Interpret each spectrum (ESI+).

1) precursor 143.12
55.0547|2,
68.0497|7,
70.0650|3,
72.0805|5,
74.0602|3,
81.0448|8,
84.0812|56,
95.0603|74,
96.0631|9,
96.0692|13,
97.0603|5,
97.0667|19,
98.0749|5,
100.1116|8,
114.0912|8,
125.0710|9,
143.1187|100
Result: Likely formula C6H12N4 ([M+H]+, ion C6H13N4+). What was isolated is the M+2 isotope of that ion. Observed at 8.8 min.

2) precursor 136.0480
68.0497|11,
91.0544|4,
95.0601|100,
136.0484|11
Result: By mass alone: 68.0497 C4H6N+. Observed at 8.8 min.

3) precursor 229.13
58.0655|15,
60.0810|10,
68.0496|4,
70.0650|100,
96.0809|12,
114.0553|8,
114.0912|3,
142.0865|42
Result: By mass alone: 142.0865 C7H12NO2+, 114.0553 C5H8NO2+, 96.0809 C6H10N+, 70.0650 C4H8N+, 60.0810 C3H10N+, 58.0655 C3H8N+. Observed at 8.8 min.

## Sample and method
Sample origin: Homo sapiens
Acquired on: Q Exactive
This injection: clinical group: resistant hypertension patients; smoking: NonSmoker; material: urine; extract: chloroform/methanol/water (1:3:1); method: pHILIC, Q Exactive, positive mode MS/MS
Dataset: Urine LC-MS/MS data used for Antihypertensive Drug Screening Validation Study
